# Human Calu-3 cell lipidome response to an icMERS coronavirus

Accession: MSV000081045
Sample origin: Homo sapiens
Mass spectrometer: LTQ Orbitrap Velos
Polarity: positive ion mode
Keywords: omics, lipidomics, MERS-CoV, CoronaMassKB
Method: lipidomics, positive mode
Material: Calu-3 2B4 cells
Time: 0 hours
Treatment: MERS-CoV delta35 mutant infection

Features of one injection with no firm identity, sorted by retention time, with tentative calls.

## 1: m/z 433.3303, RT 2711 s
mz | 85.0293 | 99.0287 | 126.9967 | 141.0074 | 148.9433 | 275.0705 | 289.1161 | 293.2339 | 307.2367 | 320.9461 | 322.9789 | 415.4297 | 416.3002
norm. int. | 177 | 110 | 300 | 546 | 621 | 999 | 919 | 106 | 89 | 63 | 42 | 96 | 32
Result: Tentative composition C27H45O4+. A better scan would help confirm this. Some main peaks are unassigned, so the spectrum may be mixed.

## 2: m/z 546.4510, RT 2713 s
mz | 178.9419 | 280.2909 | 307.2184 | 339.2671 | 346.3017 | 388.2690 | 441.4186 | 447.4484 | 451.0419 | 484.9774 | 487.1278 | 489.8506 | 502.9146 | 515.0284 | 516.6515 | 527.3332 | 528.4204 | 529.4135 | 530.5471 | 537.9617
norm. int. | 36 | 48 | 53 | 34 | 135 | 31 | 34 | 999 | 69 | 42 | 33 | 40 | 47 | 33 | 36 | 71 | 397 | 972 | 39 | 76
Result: Tentative composition C34H60NO4+. A better scan would help confirm this.

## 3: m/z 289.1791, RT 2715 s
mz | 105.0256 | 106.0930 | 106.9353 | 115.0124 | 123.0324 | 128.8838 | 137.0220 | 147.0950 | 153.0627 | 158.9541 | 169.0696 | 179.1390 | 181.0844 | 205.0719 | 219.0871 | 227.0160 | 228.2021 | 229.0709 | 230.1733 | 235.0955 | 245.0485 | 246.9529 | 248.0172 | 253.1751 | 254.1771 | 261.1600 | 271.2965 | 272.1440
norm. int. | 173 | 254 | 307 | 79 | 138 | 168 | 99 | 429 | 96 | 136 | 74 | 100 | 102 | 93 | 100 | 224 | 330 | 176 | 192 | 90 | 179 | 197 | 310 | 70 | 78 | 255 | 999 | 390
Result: Tentative composition C18H25O3+. A better scan would help confirm this. Some main peaks are unassigned, so the spectrum may be mixed.

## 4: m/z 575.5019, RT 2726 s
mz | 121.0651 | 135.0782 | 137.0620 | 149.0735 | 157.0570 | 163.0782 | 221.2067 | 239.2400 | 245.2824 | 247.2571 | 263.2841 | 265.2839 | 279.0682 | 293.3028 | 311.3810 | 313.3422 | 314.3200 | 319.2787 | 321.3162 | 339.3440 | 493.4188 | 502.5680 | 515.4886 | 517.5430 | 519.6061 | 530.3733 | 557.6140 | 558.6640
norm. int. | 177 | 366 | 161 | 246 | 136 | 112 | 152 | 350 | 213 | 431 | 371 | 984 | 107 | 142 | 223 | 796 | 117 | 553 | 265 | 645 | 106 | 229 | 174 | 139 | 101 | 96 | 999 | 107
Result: The ion is C37H67O4+. A better scan would help confirm this.

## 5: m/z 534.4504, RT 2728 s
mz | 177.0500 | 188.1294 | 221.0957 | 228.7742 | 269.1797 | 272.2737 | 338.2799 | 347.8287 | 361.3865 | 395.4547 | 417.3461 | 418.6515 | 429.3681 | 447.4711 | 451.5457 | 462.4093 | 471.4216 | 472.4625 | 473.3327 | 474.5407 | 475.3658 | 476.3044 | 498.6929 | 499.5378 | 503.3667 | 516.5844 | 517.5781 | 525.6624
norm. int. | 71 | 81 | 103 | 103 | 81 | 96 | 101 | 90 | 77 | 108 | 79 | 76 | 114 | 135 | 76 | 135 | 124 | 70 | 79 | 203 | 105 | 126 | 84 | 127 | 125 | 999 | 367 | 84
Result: Tentative composition C33H60NO4+.

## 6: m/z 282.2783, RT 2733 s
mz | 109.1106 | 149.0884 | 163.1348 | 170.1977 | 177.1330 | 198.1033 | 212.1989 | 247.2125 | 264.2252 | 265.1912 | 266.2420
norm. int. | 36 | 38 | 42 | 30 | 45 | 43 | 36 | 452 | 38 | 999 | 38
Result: Tentative composition C18H36NO+. Some main peaks are unassigned, so the spectrum may be mixed.

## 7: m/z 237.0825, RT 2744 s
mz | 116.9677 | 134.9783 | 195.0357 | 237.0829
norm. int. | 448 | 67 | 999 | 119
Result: Reads as calcium adduct ion (CaC8H21O3S+). Estimated probability 0.93.

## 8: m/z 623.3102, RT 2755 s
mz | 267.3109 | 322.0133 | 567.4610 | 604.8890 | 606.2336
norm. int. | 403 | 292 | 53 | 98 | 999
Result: Tentative composition C38H43N2O6+. Some main peaks are unassigned, so the spectrum may be mixed.

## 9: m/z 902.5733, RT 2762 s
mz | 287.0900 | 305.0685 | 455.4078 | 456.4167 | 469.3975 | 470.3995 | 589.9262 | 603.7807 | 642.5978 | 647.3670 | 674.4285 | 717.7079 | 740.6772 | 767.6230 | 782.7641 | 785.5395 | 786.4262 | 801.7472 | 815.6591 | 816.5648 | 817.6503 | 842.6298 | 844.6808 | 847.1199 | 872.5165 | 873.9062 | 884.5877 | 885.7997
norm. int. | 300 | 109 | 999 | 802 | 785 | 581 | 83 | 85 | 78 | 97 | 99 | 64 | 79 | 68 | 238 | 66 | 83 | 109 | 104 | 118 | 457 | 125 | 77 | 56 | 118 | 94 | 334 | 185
annotation | C16H15O5+ | C18H11NO4+• | C28H55O4+ | - | - | C31H52NO2+ | - | - | C46H76N+ | - | - | - | - | - | - | - | - | - | - | - | - | - | - | - | - | - | - | -
Result: Tentative composition C47H85NO13P+. A better scan would help confirm this. Estimated probability 0.73.

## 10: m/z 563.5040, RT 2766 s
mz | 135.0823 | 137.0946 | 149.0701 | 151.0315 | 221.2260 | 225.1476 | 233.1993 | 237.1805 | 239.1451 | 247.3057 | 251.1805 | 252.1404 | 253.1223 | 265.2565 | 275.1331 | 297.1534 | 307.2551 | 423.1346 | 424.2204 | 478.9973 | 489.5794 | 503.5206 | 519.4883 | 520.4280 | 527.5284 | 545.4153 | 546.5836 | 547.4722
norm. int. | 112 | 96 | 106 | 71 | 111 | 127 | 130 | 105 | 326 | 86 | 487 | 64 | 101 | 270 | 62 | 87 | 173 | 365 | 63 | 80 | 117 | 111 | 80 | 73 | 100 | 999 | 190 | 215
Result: The ion is C36H67O4+. A better scan would help confirm this.

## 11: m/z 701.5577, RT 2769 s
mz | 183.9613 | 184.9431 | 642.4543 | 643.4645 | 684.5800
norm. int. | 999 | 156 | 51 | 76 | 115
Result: Tentative composition C39H78N2O6P+. A better scan would help confirm this. Some main peaks are unassigned, so the spectrum may be mixed.

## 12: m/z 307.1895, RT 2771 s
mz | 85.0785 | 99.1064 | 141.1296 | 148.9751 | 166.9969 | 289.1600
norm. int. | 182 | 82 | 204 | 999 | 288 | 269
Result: The ion is C18H27O4+. A better scan would help confirm this. Some main peaks are unassigned, so the spectrum may be mixed.

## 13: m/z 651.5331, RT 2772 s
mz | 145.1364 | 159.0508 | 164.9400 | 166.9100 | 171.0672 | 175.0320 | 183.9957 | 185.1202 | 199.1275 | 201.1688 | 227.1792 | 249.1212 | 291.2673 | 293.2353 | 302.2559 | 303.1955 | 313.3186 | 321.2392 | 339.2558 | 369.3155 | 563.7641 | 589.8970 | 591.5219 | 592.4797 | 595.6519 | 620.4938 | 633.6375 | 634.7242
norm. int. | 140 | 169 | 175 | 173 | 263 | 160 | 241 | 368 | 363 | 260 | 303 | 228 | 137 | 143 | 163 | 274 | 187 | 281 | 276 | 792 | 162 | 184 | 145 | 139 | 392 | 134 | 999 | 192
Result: The ion is C43H71O4+. A better scan would help confirm this.

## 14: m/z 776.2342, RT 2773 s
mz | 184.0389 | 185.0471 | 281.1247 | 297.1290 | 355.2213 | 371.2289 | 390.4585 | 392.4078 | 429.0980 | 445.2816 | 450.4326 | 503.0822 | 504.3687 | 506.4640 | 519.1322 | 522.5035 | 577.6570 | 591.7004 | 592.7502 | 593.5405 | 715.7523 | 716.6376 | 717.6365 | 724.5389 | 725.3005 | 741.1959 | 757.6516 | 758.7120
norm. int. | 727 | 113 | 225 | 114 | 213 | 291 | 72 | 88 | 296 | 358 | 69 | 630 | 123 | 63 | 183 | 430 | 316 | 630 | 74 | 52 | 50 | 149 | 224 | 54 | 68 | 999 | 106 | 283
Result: Reads as siloxane background ion. A better scan would help confirm this. Estimated probability 0.84.

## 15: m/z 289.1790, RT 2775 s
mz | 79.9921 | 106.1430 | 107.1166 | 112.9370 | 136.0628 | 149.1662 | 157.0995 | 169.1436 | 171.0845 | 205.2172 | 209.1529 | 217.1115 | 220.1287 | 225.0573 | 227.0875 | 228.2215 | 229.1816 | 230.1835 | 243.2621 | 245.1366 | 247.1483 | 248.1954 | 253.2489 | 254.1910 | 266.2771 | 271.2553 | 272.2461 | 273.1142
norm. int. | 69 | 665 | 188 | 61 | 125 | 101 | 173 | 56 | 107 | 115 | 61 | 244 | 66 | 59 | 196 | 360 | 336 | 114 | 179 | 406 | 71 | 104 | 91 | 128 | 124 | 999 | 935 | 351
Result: Tentative composition C18H25O3+. A better scan would help confirm this. Some main peaks are unassigned, so the spectrum may be mixed.

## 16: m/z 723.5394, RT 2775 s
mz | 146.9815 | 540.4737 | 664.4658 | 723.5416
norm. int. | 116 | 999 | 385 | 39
annotation | C2H5NaO4P+ | C34H63NNaO2+ | C36H68NNaO6P+ (C3H9N lost) | C39H77N2NaO6P+ (precursor)
Result: Tentatively the lipid SM 34:2;O2 (C39H77N2O6P, [M+Na]+). Estimated probability 0.55.

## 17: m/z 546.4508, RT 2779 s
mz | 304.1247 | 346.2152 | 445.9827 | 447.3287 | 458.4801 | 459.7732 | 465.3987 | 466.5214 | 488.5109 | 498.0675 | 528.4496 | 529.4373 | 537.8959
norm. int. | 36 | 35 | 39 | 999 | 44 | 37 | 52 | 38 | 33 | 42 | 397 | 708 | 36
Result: Tentative composition C34H60NO4+. A better scan would help confirm this. Some main peaks are unassigned, so the spectrum may be mixed.

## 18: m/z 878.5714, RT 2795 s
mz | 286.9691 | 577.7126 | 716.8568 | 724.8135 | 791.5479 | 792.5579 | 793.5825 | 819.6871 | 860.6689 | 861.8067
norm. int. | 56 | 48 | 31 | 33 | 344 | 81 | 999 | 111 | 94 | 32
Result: Tentative composition C45H85NO13P+. This ion alone may not settle the call. Estimated probability 0.79.

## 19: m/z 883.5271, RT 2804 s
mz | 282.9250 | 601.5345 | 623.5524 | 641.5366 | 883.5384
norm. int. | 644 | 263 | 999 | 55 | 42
annotation | - | C43H69O+ | - | - | C45H81NaO13P+ (precursor)
Result: Likely formula C45H81O13P ([M+Na]+, ion C45H81NaO13P+). A better scan would help confirm this. Estimated probability 0.82.
